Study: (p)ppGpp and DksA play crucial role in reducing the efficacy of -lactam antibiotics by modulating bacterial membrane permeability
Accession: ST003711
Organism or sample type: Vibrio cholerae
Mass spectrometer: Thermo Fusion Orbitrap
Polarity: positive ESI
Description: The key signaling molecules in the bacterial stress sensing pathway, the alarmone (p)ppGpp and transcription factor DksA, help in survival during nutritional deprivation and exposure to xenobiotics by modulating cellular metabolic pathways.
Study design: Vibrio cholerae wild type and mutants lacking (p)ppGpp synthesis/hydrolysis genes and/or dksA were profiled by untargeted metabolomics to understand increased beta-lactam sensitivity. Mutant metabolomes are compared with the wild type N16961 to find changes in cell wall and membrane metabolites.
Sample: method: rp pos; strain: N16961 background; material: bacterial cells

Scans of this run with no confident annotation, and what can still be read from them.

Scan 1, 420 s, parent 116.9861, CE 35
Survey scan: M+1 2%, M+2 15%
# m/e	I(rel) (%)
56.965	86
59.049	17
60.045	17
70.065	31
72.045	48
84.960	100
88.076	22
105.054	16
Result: Likely inorganic or metal-containing ion. This scan alone may not settle the call.

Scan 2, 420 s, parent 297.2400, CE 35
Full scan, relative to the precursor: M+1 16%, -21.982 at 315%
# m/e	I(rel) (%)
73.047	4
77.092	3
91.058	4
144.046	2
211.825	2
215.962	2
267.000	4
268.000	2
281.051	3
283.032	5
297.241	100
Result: Composition C16H34NaO3+; not identified further. Another ion of the same compound would help confirm this.

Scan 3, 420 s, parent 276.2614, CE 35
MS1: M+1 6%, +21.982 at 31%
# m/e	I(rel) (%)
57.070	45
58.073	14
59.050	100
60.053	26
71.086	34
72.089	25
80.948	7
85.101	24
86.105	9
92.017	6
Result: Likely formula C16H34O3 ([M+H]+, ion C16H35O3+). What was isolated is the M+1 isotope of that ion.

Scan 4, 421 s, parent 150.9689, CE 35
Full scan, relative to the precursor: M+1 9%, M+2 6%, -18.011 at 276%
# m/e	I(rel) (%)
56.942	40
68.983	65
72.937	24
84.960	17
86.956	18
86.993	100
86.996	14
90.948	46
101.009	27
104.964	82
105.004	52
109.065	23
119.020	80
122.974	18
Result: Likely iron adduct ion: FeC2H7O4+.

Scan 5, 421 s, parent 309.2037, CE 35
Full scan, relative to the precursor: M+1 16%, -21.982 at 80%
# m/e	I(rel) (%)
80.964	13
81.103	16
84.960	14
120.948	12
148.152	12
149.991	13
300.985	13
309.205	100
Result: Composition C16H30NaO4+; not identified further. Another ion of the same compound would help confirm this.

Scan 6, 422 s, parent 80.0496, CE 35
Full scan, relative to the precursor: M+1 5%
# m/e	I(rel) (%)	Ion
53.039	10	C4H5+ loss of HCN
63.998	9
80.050	100	precursor
Result: Tentative composition C5H6N+.

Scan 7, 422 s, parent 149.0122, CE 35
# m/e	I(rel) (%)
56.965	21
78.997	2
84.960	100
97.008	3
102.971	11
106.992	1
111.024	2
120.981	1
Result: Likely calcium adduct ion: CaC3H9O4+. The spectrum may be mixed.

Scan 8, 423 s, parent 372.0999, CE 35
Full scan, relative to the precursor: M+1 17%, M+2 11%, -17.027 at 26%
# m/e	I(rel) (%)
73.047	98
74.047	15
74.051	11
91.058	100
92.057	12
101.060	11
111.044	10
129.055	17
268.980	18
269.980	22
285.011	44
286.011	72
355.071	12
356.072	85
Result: Small ions: 129.055 C6H9O3+, 111.044 C6H7O2+, 101.060 C5H9O2+.

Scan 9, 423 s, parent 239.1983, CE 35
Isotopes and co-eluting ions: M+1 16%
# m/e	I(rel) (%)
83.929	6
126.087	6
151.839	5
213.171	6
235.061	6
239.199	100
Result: Likely siloxane background ion. This scan alone may not settle the call.

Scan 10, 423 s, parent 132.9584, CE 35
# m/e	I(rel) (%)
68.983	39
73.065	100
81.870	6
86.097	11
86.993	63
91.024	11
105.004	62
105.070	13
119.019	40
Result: No annotation. The spectrum may be mixed.

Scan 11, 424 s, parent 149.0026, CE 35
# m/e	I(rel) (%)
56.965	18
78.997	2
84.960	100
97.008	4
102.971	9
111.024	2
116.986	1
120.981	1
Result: Likely calcium adduct ion: CaC5H5N2O+. The spectrum may be mixed.

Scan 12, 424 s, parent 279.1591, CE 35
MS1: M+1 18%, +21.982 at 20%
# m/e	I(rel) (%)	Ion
57.070	10	C4H9+
59.049	3
68.976	1
81.036	1
117.017	1
121.029	4
149.024	100	C8H5O3+
201.047	2
213.100	1
219.057	5
Result: Likely Dibutyl phthalate, CCCCOC(=O)c1ccccc1C(=O)OCCCC or a close isomer (C16H22O4, [M+H]+). Likely class: Benzene and substituted derivatives.
Ranked candidates for C16H22O4 [M+H]+: 0.82 Dibutyl phthalate, CCCCOC(=O)c1ccccc1C(=O)OCCCC; 0.06 Diisobutyl phthalate, CC(C)COC(=O)c1ccccc1C(=O)OCC(C)C; 0.12 something else

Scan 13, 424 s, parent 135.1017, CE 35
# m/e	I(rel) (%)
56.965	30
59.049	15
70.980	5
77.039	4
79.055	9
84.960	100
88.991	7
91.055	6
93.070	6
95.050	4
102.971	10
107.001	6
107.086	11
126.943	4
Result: Tentative composition C6H15O3+. Much of the strong signal is not assigned to this ion. The spectrum may be mixed.

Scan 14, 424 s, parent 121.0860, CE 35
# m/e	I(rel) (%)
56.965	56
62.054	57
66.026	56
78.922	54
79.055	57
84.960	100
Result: Tentative composition C5H13O3+. Much of the strong signal is not assigned to this ion. The spectrum may be mixed.

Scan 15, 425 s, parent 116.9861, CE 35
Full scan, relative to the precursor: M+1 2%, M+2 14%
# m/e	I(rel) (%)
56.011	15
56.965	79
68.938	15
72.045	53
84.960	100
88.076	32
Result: Likely inorganic or metal-containing ion. This scan alone may not settle the call.

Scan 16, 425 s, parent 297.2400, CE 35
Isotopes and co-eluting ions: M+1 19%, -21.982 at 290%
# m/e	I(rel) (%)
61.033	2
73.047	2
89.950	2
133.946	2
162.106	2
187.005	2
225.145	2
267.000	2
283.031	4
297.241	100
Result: Likely siloxane background ion. This scan alone may not settle the call.

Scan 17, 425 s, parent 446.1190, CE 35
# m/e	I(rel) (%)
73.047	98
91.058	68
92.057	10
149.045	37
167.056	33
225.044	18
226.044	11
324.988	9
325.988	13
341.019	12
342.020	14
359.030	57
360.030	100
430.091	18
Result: Likely siloxane background ion.

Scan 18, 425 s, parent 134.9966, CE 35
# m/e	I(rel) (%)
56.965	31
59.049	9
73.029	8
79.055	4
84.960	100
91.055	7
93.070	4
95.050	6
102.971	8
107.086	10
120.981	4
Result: Likely calcium adduct ion: CaC2H7O4+. The spectrum may be mixed.

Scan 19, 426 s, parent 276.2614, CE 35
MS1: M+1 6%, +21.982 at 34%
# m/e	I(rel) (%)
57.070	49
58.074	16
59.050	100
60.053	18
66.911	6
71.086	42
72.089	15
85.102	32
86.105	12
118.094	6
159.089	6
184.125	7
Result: Likely formula C16H34O3 ([M+H]+, ion C16H35O3+). What was isolated is the M+1 isotope of that ion.

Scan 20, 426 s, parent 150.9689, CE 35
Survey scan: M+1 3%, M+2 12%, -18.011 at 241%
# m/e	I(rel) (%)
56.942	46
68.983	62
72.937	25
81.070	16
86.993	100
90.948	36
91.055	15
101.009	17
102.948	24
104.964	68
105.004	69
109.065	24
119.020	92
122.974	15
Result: Neutral losses: CO to 122.974, CH2O2 to 104.964, C2H4O2 to 90.948.

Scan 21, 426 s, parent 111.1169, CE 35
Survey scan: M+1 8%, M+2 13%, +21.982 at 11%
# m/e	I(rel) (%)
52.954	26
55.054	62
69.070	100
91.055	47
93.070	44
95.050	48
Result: Composition C8H15+; not identified further.

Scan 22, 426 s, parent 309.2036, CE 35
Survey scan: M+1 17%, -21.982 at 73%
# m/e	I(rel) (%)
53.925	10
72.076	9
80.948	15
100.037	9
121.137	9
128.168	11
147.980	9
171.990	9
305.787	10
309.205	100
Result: Composition C16H30NaO4+; not identified further. Another ion of the same compound would help confirm this.

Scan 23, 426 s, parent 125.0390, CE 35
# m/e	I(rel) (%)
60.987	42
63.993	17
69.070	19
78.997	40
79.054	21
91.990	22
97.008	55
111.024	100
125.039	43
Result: Likely aluminium adduct ion: AlC2H10O4+.

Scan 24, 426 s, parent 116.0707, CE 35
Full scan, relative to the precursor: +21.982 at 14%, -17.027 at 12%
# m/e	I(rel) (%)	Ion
55.054	31	C4H7+ loss of CH3NO2
69.070	25
70.065	78	C4H8N+ loss of CH2O2
88.076	100	C4H10NO+ loss of CO
96.875	22
99.869	26
104.889	20
116.071	53	precursor
Result: Likely formula C5H9NO2 ([M+H]+, ion C5H10NO2+).
Ranked candidates: 0.05 N-Formylmorpholine, O=CN1CCOCC1 as [M+H]+; 0.05 N-Lactoyl ethanolamine, CC(O)C(=O)NCCO as [M+H-H2O]+; 0.03 [(Z)-2-(dimethylamino)ethenyl] formate, CN(C)C=COC=O as [M+H]+; 0.03 CCC1(O)CNC1=O as [M+H]+ (in silico); 0.84 something else

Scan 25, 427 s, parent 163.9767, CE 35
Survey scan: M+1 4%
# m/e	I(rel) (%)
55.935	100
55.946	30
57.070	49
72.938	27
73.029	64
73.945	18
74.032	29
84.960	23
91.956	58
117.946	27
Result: Likely inorganic or metal-containing ion.

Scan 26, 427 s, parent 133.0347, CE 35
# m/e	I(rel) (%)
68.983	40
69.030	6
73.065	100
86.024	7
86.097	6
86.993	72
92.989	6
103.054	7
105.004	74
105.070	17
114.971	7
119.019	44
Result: Likely magnesium adduct ion: MgC3H9O4+. The spectrum may be mixed.

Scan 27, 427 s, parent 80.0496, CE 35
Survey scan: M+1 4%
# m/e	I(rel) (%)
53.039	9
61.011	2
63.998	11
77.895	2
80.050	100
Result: Tentative composition C5H6N+.

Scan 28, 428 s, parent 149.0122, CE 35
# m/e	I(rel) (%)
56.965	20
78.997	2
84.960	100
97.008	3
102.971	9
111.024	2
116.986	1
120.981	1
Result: Likely calcium adduct ion: CaC3H9O4+. The spectrum may be mixed.

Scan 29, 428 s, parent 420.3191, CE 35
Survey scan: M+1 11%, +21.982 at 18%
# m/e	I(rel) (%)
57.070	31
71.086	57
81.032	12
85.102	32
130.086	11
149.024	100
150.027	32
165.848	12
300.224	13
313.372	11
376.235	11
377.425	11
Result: [M+H]+ of C26H42O4; a weak lead is Diisononyl phthalate, CC(C)CCCCCCOC(=O)c1ccccc1C(=O)OCCCCCCC(C)C or something close to it. Likely class: Benzene and substituted derivatives. What was isolated is the M+1 isotope of that ion.
